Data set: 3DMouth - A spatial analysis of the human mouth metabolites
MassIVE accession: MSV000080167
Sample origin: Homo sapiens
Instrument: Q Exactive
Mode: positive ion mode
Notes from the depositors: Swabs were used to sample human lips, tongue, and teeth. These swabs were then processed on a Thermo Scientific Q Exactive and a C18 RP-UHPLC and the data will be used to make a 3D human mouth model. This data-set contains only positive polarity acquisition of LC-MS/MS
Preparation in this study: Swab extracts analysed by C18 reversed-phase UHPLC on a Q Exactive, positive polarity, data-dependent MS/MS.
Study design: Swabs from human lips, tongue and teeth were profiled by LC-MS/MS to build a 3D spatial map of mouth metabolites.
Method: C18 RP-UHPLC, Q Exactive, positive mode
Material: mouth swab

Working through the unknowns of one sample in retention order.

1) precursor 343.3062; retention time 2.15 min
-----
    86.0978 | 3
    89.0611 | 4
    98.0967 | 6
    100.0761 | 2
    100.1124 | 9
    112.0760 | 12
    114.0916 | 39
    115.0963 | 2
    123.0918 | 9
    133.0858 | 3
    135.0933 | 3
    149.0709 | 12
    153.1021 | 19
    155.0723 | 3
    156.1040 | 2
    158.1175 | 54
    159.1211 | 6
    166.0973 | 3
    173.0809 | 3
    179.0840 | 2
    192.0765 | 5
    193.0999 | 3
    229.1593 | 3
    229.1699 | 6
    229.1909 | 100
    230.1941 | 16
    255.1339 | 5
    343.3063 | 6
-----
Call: Low-mass fragments fit 100.1124 C6H14N+, 98.0967 C6H12N+. Formula candidates: C18H39N4O2+ 0.15. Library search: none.

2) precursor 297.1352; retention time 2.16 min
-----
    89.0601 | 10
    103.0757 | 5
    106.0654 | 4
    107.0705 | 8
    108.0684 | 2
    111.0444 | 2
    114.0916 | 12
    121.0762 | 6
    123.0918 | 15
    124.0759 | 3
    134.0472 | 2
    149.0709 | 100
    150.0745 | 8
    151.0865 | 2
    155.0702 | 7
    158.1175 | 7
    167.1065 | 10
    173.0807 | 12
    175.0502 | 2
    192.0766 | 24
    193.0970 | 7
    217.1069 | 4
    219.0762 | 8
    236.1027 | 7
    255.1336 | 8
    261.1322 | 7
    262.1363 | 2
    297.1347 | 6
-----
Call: Possibly a dimer of the ion at 149.0709. Low-mass fragments fit 107.0705 C4H11O3+, 89.0601 C4H9O2+. Formula: undetermined. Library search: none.

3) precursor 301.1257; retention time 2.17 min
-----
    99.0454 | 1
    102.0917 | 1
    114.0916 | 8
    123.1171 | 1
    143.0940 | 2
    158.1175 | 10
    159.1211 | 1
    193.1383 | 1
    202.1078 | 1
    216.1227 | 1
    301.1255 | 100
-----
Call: Composition C12H22NaO7+; not identified further. This ion alone may not settle the call.

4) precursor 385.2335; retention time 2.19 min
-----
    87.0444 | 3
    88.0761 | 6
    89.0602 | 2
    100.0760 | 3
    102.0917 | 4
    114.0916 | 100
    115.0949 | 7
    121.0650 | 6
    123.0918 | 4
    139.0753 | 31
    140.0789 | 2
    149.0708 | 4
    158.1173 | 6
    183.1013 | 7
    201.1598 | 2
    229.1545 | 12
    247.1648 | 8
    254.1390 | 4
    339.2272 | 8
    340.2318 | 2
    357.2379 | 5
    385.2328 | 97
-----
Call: C19H33N2O6+; most likely C19H32N2O6 as [M+H]+. No structure assigned. A better scan would help confirm this.
Annotated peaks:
88.0761 C4H10NO+
114.0916 C6H12NO+
121.0650 C8H9O+
139.0753 C8H11O2+
149.0708 C8H9N2O+
158.1173 C8H16NO2+
183.1013 C10H15O3+
229.1545 C11H21N2O3+
247.1648 C11H23N2O4+
339.2272 C18H31N2O4+ loss of CH2O2
357.2379 C18H33N2O5+ loss of CO
385.2328 C19H33N2O6+ (precursor)

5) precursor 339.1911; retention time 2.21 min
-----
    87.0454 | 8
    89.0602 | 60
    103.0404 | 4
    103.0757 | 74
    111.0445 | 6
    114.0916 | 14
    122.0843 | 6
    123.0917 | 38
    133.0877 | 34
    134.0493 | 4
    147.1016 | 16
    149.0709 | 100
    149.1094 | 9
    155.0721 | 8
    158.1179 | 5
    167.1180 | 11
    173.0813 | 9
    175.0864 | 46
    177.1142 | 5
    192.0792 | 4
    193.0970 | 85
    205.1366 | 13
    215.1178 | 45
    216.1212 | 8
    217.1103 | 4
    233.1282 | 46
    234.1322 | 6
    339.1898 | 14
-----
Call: C17H27N2O5+; most likely C17H26N2O5 as [M+H]+. No structure assigned.
Annotated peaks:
87.0454 C4H7O2+
103.0757 C5H11O2+
111.0445 C6H7O2+
114.0916 C6H12NO+
123.0917 C7H11N2+
147.1016 C7H15O3+
149.0709 C8H9N2O+
158.1179 C8H16NO2+
167.1180 C9H15N2O+
173.0813 C8H13O4+
175.0864 C10H11N2O+
193.0970 C10H13N2O2+
233.1282 C13H17N2O2+
339.1898 C17H27N2O5+ (precursor)

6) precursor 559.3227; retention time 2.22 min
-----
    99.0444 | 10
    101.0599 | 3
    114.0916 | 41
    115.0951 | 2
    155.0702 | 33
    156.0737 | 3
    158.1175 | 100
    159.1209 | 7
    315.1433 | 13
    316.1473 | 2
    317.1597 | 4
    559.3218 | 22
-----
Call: Formula candidates: C27H47N2O10+ 0.09. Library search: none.

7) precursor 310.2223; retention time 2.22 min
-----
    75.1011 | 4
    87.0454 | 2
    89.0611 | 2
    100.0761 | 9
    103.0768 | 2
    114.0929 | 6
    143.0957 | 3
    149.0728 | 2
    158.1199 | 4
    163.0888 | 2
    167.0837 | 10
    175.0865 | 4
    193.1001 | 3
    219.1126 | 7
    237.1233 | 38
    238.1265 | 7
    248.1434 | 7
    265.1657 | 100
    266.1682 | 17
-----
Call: Mass differences fit C2H7N to 265.1657. Low-mass fragments fit 114.0929 C6H12NO+. Formula candidates: C14H32NO6+ 0.33. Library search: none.

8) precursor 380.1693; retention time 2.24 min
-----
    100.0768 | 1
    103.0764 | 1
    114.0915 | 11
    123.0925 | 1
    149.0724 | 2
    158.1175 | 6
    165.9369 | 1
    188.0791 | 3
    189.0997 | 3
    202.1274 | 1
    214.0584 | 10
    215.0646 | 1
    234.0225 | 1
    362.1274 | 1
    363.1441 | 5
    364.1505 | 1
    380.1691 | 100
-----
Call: Tentative composition C18H23N5NaO3+.
Annotated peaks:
100.0768 C5H10NO+
103.0764 C5H11O2+
114.0915 C6H12NO+
123.0925 C7H11N2+
149.0724 C8H9N2O+
158.1175 C8H16NO2+
214.0584 C9H9N3NaO2+
363.1441 C18H20N4NaO3+ loss of NH3
380.1691 C18H23N5NaO3+ (precursor)
